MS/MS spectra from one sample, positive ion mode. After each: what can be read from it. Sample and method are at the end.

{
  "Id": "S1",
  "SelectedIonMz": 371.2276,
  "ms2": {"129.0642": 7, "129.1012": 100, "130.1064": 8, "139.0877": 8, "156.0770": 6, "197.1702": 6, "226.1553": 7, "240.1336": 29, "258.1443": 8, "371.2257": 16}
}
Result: Main product ions: 258.1443 C11H20N3O4+, 240.1336 C11H18N3O3+, 226.1553 C11H20N3O2+, 156.0770 C6H10N3O2+, 129.0642 C5H9N2O2+. Tentative composition C17H31N4O5+. Confidence 0.80. Elutes at 2.1 min.

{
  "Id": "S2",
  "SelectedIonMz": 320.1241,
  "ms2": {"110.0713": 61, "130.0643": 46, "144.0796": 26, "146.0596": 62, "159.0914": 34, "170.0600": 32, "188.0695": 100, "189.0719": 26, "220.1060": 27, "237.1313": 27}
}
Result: Main product ions: 188.0695 C11H10NO2+, 146.0596 C9H8NO+. C15H18N3O5+; most likely C15H17N3O5 as [M+H]+. No structure assigned. Confidence 0.79. Elutes at 2.1 min.
Possible structures for C15H17N3O5 [M+H]+ (probability): aspartyltryptophan, NC(CC(=O)O)C(=O)NC(Cc1c[nH]c2ccccc12)C(=O)O 0.30; O=C(CCC(=O)NC(Cc1c[nH]c2ccccc12)C(=O)O)NO 0.11; Tryptophyl-Aspartate, NC(Cc1c[nH]c2ccccc12)C(=O)NC(CC(=O)O)C(=O)O 0.07; NC(CC(=O)NC(Cc1c[nH]c2ccccc12)C(=O)O)C(=O)O 0.05; COC(=O)NCC(=O)NC(Cc1c[nH]c2ccccc12)C(=O)O 0.04; none of these 0.43

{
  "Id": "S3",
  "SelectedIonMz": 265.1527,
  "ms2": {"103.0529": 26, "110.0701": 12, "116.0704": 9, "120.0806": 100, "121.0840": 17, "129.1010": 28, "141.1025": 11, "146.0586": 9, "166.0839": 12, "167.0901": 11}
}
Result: Main product ions: 141.1025 C7H13N2O+, 103.0529 C8H7+. C14H21N2O3+; most likely C14H20N2O3 as [M+H]+. No structure assigned. Confidence 0.77. Elutes at 2.1 min.

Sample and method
Source: Homo sapiens
Mass spectrometer: maXis
Preparation in this study: C18 reversed-phase LC-MS/MS, positive polarity, maXis instrument.
Sample metadata: material: stool; method: C18 LC-MS/MS, positive mode, maXis; clinical group: inflammatory bowel disease
Title: IBD Biobank Stool Samples - C18-LC-MS/MS Positive Polarity
